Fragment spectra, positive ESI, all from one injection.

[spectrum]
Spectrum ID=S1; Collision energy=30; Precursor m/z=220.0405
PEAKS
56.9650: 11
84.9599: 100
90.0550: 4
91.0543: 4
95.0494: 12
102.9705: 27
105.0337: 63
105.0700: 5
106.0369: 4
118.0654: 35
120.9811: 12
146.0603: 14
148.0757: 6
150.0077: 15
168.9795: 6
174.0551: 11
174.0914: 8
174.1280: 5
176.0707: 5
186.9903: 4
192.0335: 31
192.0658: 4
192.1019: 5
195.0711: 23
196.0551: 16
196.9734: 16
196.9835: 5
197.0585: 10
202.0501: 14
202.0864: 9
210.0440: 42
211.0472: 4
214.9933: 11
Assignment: No annotation.

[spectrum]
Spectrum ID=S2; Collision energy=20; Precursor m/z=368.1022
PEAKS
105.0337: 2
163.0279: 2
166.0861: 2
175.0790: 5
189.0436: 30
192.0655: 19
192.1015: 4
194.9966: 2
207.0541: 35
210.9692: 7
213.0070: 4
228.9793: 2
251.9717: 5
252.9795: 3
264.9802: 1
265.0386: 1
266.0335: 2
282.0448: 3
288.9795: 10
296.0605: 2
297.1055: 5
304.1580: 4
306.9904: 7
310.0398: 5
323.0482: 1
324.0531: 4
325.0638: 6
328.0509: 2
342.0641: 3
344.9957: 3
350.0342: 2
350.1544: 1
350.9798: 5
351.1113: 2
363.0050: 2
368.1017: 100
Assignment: Reads as calcium adduct ion (CaC16H21N2O4Na+).

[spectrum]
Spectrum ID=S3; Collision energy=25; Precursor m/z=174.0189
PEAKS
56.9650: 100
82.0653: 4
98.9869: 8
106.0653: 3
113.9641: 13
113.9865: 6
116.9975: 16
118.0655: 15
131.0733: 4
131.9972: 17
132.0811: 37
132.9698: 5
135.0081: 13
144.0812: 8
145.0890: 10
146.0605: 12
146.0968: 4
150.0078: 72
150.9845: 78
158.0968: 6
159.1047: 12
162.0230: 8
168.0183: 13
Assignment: No confident match or formula.

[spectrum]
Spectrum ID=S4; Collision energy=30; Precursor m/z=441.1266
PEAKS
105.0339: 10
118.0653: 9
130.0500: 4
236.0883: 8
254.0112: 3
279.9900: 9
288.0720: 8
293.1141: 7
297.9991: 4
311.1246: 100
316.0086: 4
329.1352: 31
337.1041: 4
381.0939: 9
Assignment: Tentative composition C18H25N4O5S2+.

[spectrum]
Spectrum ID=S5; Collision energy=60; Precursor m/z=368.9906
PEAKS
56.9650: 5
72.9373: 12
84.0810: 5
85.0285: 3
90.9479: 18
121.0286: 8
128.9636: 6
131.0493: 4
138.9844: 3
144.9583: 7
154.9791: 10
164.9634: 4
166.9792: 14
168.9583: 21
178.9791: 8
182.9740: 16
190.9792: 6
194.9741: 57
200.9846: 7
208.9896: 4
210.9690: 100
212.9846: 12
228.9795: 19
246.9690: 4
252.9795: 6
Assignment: Reads as inorganic or metal-containing ion.

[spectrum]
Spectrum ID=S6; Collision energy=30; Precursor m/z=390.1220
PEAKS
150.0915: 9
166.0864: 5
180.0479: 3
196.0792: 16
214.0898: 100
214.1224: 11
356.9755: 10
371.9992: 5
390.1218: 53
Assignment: Ranked ion formulas (unconfirmed): C16H24NO8S+, score 0.81. Mass differences fit C6H8O6 to 214.0898. By mass alone: 150.0915 C9H12NO+.

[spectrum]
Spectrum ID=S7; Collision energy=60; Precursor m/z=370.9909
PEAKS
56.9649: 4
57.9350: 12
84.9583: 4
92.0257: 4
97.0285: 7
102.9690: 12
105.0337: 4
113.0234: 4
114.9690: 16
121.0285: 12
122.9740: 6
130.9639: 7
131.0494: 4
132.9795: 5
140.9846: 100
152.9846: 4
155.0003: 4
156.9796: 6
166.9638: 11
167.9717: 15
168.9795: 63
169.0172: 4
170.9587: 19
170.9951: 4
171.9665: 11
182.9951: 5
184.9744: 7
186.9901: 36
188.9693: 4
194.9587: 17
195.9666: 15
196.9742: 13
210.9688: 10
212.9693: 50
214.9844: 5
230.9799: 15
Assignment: Reads as inorganic or metal-containing ion.

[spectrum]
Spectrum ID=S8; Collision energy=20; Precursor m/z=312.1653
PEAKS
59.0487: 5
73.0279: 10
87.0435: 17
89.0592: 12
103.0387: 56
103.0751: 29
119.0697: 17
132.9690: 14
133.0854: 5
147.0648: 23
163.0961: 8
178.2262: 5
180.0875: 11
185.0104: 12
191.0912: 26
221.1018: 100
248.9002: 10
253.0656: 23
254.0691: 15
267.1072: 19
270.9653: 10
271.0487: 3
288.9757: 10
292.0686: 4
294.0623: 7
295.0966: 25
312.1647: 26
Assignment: Ranked ion formulas (unconfirmed): C12H26NO8+, score 0.23. Mass differences fit C2H7N to 267.1072, C3H9NO2 to 221.1018. By mass alone: 103.0751 C5H11O2+, 103.0387 C4H7O3+.

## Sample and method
Species named by the depositors: Homo sapiens
Study: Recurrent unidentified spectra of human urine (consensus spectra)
